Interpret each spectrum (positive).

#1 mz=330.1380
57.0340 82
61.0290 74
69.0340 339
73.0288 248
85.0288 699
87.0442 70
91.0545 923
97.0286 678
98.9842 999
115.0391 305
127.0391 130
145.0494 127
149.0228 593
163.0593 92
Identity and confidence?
Best ion formula, uncertain: C11H24NO10+. Eluted at 92 s.
Possible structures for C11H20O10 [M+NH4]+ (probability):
- Vicianose, OC1COC(OCC2OC(O)C(O)C(O)C2O)C(O)C1O 0.12
- beta-Gal-(1->3)-Ara, OCC1OC(OC2C(O)COC(O)C2O)C(O)C(O)C1O 0.06
- 2-O-b-Galactopyranosyl-xylose, OCC1OC(OC2C(O)OCC(O)C2O)C(O)C(O)C1O 0.05
- sambubiose, OCC1OC(O)C(OC2OCC(O)C(O)C2O)C(O)C1O 0.05
- Galactose-beta-1,4-xylose, OCC1OC(OC2COC(O)C(O)C2O)C(O)C(O)C1O 0.04
- not listed 0.68
Annotated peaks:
- m/z 57.0340 C3H5O+
- m/z 61.0290 C2H5O2+
- m/z 69.0340 C4H5O+
- m/z 73.0288 C3H5O2+
- m/z 85.0288 C4H5O2+
- m/z 87.0442 C4H7O2+
- m/z 91.0545 C7H7+
- m/z 97.0286 C5H5O2+
- m/z 115.0391 C5H7O3+
- m/z 127.0391 C6H7O3+
- m/z 145.0494 C6H9O4+
- m/z 149.0228 C8H5O3+
- m/z 163.0593 C6H11O5+

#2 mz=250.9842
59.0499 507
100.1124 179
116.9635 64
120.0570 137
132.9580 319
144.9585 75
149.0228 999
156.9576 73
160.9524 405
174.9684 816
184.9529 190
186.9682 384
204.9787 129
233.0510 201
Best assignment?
Precursor loses CH2O2 to 204.9787, CH2O2 + H2O to 186.9682. Formula: undetermined. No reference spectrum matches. Eluted at 90 s.

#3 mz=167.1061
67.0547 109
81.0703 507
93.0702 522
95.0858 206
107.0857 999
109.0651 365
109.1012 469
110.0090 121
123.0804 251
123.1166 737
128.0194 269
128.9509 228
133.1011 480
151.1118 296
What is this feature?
Likely formula C10H14O2 ([M+H]+, ion C10H15O2+). Eluted at 89 s.
Possible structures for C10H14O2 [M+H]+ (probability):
- Nepetalactone, CC1=COC(=O)C2C(C)CCC12 0.07
- Wine lactone, CC1=CC2OC(=O)C(C)C2CC1 0.04
- not listed 0.89
Annotated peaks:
- m/z 67.0547 C5H7+
- m/z 81.0703 C6H9+ (C4H6O2 lost)
- m/z 93.0702 C7H9+ (C3H6O2 lost)
- m/z 95.0858 C7H11+ (C3H4O2 lost)
- m/z 107.0857 C8H11+ (C2H4O2 lost)
- m/z 109.0651 C7H9O+ (C3H6O lost)
- m/z 109.1012 C8H13+ (C2H2O2 lost)
- m/z 123.0804 C8H11O+ (C2H4O lost)
- m/z 123.1166 C9H15+ (CO2 lost)

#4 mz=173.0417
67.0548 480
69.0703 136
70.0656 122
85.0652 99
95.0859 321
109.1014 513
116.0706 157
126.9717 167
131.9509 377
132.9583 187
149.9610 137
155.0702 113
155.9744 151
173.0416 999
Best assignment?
Formula: undetermined. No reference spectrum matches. Eluted at 89 s.

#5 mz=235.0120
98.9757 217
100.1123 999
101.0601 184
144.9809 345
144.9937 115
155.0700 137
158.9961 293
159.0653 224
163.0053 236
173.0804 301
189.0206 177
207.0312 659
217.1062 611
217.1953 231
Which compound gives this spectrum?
Reads as calcium adduct ion (CaC7H10NO4Na+). Eluted at 89 s.

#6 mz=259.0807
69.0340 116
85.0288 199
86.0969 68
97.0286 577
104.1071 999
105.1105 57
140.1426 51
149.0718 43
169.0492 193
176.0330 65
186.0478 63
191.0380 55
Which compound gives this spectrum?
Ion formula C11H15O7+; adduct and structure open. This scan alone may not settle the call. Eluted at 92 s.
Annotated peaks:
- m/z 69.0340 C4H5O+
- m/z 85.0288 C4H5O2+
- m/z 97.0286 C5H5O2+
- m/z 169.0492 C8H9O4+ (C3H6O3 lost)

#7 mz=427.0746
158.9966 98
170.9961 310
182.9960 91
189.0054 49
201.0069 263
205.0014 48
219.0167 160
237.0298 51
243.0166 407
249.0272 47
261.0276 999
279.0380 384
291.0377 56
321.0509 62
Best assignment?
Reads as metal adduct ion. Eluted at 91 s.

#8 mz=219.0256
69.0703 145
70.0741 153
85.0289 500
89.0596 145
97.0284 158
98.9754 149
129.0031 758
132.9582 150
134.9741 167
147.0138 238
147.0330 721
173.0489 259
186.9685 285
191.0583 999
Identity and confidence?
Likely formula C6H12O6 ([M+K]+, ion C6H12KO6+). Much of the strong signal is not assigned to this ion. Eluted at 87 s.

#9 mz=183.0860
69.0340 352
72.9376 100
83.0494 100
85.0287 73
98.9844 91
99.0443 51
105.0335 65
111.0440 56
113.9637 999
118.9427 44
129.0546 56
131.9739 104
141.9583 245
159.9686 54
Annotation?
Ion formula C6H15O6+; adduct and structure open. Much of the strong signal is not assigned to this ion. Eluted at 89 s.

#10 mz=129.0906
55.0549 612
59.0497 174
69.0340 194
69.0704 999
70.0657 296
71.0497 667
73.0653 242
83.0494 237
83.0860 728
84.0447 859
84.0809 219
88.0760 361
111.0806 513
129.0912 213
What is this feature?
Precursor loses H2O to 111.0806, CH2O2 to 83.0860, C2H6O to 83.0494, C2H4O2 to 69.0704. Small ions: 88.0760 C4H10NO+, 84.0809 C5H10N+, 84.0447 C4H6NO+, 83.0860 C6H11+, 83.0494 C5H7O+, 73.0653 C4H9O+, 71.0497 C4H7O+, 70.0657 C4H8N+, 69.0704 C5H9+, 69.0340 C4H5O+, 59.0497 C3H7O+, 55.0549 C4H7+. Commonly read as 84.0809 (lysine or pipecolate immonium), 84.0447 (glutamate or glutamine fragment), 70.0657 (proline immonium), though other structures fit. Formula: undetermined. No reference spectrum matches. Eluted at 88 s.

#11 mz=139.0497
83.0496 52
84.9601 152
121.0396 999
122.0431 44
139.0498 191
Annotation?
Likely formula C6H6N2O2 ([M+H]+, ion C6H7N2O2+). This scan alone may not settle the call. Eluted at 88 s.
Possible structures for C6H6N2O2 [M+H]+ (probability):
- Urocanic acid, O=C(O)C=Cc1cnc[nH]1 0.23
- 2-aminonicotinic acid, Nc1ncccc1C(=O)O 0.09
- Nicoxamat, O=C(NO)c1cccnc1 0.06
- not listed 0.62
Annotated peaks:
- m/z 83.0496 C5H7O+ (CN2O lost)
- m/z 121.0396 C6H5N2O+ (H2O lost)
- m/z 139.0498 C6H7N2O2+ precursor

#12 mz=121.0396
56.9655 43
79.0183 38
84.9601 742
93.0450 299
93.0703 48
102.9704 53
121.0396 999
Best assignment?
Best ion formula, uncertain: C6H5N2O+. Eluted at 89 s.

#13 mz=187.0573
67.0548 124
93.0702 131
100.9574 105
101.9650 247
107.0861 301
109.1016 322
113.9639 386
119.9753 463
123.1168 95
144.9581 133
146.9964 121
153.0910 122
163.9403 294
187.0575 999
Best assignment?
Best ion formula, uncertain: C6H12NaO5+. This ion alone may not settle the call. Much of the strong signal is not assigned to this ion. Eluted at 88 s.

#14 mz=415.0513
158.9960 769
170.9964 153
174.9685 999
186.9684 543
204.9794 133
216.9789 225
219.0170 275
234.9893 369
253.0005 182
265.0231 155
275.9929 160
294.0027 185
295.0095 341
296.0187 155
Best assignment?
Reads as iron adduct ion (FeC10H21N3O11+). Eluted at 91 s.

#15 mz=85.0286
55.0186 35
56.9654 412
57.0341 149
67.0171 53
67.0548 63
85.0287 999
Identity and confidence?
Ion formula C4H5O2+; adduct and structure open. This scan alone may not settle the call. Eluted at 90 s.

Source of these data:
The study covers: Bacteria, Fungi
Instrument: Q Exactive Plus
Sample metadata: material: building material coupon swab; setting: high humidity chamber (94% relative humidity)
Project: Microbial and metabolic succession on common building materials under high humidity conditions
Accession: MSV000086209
